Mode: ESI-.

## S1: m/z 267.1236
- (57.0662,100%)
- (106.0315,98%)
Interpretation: Best ion formula, uncertain: C14H19O5-. This ion alone may not settle the call. The spectrum may be mixed. Eluted at 11 s. Collision energy 30.

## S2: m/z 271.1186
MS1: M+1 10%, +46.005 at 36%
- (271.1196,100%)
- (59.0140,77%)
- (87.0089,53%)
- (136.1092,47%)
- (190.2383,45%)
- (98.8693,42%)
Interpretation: Best ion formula, uncertain: C13H19O6-. A better scan would help confirm this. Eluted at 14 s. Collision energy 30.

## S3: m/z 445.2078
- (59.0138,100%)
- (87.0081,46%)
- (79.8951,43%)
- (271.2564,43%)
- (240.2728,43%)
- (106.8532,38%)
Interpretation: Best ion formula, uncertain: C21H33O10-. A better scan would help confirm this. Much of the strong signal is not assigned to this ion. The spectrum may be mixed. Eluted at 12 s. Collision energy 30.

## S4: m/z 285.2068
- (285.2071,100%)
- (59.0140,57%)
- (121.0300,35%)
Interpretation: Best ion formula, uncertain: C16H29O4-. Confidence 0.78. The spectrum may be mixed. Eluted at 13 s. Collision energy 30.
Peak formulas, by exact mass: 59.0140 = C2H3O2- | 121.0300 = C7H5O2- | 285.2071 = C16H29O4- (precursor)

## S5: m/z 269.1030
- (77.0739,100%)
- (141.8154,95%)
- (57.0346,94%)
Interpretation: Best ion formula, uncertain: C13H17O6-. A better scan would help confirm this. The spectrum may be mixed. Eluted at 11 s. Collision energy 30.

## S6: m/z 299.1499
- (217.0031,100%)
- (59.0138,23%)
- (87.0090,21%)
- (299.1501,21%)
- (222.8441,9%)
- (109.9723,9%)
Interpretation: Best ion formula, uncertain: C15H23O6-. This ion alone may not settle the call. The spectrum may be mixed. Eluted at 14 s. Collision energy 30.

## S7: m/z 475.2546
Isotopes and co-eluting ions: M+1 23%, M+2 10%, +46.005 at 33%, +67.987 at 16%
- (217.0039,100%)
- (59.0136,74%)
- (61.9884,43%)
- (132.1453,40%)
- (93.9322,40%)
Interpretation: Best ion formula, uncertain: C23H39O10-. This ion alone may not settle the call. Much of the strong signal is not assigned to this ion. Eluted at 12 s. Collision energy 30.

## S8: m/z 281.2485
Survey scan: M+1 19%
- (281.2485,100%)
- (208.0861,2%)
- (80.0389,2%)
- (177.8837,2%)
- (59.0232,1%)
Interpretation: Best ion formula, uncertain: C18H33O2-. A better scan would help confirm this. Eluted at 12 s. Collision energy 30.

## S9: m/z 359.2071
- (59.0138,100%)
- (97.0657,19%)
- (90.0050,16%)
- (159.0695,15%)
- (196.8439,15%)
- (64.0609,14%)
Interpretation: Best ion formula, uncertain: C18H31O7-. Confidence 0.65. The spectrum may be mixed. Eluted at 12 s. Collision energy 30.
Peak formulas, by exact mass: 59.0138 = C2H3O2- | 97.0657 = C6H9O-

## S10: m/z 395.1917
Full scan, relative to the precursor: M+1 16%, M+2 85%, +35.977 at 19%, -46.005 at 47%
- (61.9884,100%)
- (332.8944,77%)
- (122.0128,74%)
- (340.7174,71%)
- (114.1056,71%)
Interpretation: Best ion formula, uncertain: C17H31O10-. This ion alone may not settle the call. Much of the strong signal is not assigned to this ion. Eluted at 14 s. Collision energy 30.

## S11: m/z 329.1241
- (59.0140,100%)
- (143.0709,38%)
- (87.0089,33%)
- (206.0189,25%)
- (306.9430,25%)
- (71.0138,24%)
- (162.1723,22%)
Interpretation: Best ion formula, uncertain: C15H21O8-. A better scan would help confirm this. Confidence 0.88. The spectrum may be mixed. Eluted at 11 s. Collision energy 30.
Peak formulas, by exact mass: 59.0140 = C2H3O2- | 71.0138 = C3H3O2- | 87.0089 = C3H3O3- | 143.0709 = C7H11O3-

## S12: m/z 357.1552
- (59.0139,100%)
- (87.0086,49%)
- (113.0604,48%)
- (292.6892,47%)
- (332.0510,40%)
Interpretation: Ion formula C17H25O8-; adduct and structure open. A better scan would help confirm this. Confidence 0.95. The spectrum may be mixed. Eluted at 11 s. Collision energy 30.
Peak formulas, by exact mass: 59.0139 = C2H3O2- | 87.0086 = C3H3O3- | 113.0604 = C6H9O2-

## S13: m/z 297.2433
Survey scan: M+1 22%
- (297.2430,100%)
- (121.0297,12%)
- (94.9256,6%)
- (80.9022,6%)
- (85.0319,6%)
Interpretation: Best ion formula, uncertain: C18H33O3-. Eluted at 13 s. Collision energy 30.

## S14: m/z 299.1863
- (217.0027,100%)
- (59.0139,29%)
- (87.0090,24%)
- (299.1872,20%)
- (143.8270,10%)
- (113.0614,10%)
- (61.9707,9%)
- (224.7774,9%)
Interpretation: Best ion formula, uncertain: C16H27O5-. This ion alone may not settle the call. The spectrum may be mixed. Eluted at 13 s. Collision energy 30.

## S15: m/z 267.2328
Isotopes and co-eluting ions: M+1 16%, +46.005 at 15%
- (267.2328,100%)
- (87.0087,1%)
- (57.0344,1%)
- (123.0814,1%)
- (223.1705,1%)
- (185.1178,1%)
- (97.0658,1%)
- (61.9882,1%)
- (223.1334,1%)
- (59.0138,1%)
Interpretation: Ion formula C17H31O2-; adduct and structure open. Eluted at 13 s. Collision energy 30.

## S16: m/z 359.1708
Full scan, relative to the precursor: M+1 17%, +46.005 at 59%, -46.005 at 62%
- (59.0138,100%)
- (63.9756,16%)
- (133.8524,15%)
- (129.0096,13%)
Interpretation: Best ion formula, uncertain: C17H27O8-. Confidence 0.85. Eluted at 14 s. Collision energy 30.
Peak formulas, by exact mass: 59.0138 = C2H3O2-

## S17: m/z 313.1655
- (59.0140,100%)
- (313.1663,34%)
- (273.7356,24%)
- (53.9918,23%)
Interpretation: Best ion formula, uncertain: C16H25O6-. Confidence 0.64. The spectrum may be mixed. Eluted at 11 s. Collision energy 30.
Peak formulas, by exact mass: 59.0140 = C2H3O2- | 313.1663 = C16H25O6- (precursor)

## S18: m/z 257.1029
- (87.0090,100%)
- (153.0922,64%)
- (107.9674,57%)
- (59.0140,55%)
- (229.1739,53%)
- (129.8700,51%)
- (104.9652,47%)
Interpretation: Best ion formula, uncertain: C12H17O6-. Confidence 0.63. The spectrum may be mixed. Eluted at 14 s. Collision energy 30.
Peak formulas, by exact mass: 59.0140 = C2H3O2- | 87.0090 = C3H3O3- | 153.0922 = C9H13O2-

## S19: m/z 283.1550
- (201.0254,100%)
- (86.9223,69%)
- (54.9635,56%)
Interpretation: Ion formula C15H23O5-; adduct and structure open. A better scan would help confirm this. The spectrum may be mixed. Eluted at 13 s. Collision energy 30.

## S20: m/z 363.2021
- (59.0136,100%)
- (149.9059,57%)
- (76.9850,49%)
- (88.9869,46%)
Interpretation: Best ion formula, uncertain: C17H31O8-. The spectrum may be mixed. Eluted at 13 s. Collision energy 30.

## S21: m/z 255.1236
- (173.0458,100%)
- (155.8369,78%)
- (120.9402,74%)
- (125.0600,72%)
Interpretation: Best ion formula, uncertain: C13H19O5-. Confidence 0.72. The spectrum may be mixed. Eluted at 13 s. Collision energy 30.
Chance of each structure for C12H18O3 [M+HCOO]-: CC1C(=O)CCC2(C)C(=O)CCCC12O 18% | 2-methyl-2-(3-oxopentyl)cyclohexane-1,3-dione, CCC(=O)CCC1(C)C(=O)CCCC1=O 5% | not listed 77%
Peak formulas, by exact mass: 125.0600 = C7H9O2- | 173.0458 = C7H9O5- loss of C6H10

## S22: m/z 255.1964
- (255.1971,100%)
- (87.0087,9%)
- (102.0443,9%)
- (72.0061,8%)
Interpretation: Ion formula C15H27O3-; adduct and structure open. The spectrum may be mixed. Eluted at 14 s. Collision energy 30.

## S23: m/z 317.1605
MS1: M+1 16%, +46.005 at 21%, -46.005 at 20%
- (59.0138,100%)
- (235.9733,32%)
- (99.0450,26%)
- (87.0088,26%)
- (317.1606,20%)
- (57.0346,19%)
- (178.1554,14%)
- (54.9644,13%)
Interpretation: Best ion formula, uncertain: C15H25O7-. Confidence 0.84. Eluted at 13 s. Collision energy 30.
Peak formulas, by exact mass: 57.0346 = C3H5O- | 59.0138 = C2H3O2- | 87.0088 = C3H3O3- | 99.0450 = C5H7O2- | 317.1606 = C15H25O7- (precursor)

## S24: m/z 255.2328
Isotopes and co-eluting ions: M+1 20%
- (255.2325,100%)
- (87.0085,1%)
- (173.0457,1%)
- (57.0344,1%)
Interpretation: Best ion formula, uncertain: C16H31O2-. A better scan would help confirm this. Eluted at 12 s. Collision energy 30.

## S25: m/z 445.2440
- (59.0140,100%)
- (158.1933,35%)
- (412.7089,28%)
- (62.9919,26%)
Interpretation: Best ion formula, uncertain: C22H37O9-. A better scan would help confirm this. Confidence 0.74. The spectrum may be mixed. Eluted at 11 s. Collision energy 30.
Peak formulas, by exact mass: 59.0140 = C2H3O2-

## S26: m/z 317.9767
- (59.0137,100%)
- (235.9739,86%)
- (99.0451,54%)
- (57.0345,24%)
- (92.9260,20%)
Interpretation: Probably not a sample metabolite as such: salt cluster ion, C6H11NO8PNaK-. A better scan would help confirm this. Confidence 0.81. The spectrum may be mixed. Eluted at 11 s. Collision energy 30.

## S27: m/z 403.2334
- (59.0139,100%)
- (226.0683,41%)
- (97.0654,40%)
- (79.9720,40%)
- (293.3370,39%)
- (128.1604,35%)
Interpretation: Best ion formula, uncertain: C20H35O8-. The spectrum may be mixed. Eluted at 12 s. Collision energy 30.

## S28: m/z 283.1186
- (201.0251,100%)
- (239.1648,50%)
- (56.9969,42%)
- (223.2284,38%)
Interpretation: Ion formula C14H19O6-; adduct and structure open. A better scan would help confirm this. The spectrum may be mixed. Eluted at 14 s. Collision energy 30.

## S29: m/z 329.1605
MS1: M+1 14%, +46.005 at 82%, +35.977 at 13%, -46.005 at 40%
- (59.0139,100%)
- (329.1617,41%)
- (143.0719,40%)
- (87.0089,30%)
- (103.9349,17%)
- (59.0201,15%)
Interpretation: Best ion formula, uncertain: C16H25O7-. A better scan would help confirm this. Confidence 0.85. Eluted at 14 s. Collision energy 30.
Peak formulas, by exact mass: 59.0139 = C2H3O2- | 87.0089 = C3H3O3- | 143.0719 = C7H11O3- | 329.1617 = C16H25O7- (precursor)

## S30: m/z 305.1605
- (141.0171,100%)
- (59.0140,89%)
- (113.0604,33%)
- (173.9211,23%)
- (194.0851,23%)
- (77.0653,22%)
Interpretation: Best ion formula, uncertain: C14H25O7-. A better scan would help confirm this. Much of the strong signal is not assigned to this ion. The spectrum may be mixed. Eluted at 12 s. Collision energy 30.

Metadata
Sample origin: Caenorhabditis elegans
Acquired on: Thermo Orbitrap ID-X Tribrid
Preparation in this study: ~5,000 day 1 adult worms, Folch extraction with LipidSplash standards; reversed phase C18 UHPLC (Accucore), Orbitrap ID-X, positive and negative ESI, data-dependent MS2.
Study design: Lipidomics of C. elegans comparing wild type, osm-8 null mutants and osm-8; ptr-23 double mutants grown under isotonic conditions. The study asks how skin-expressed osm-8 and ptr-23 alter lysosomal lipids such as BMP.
Sample: material: whole worms (day 1 adults); method: negative mode lipidomics, C18; genotype: wild type; time: day 1 adult; medium: NGM plates with OP50, 51 mM NaCl
Title: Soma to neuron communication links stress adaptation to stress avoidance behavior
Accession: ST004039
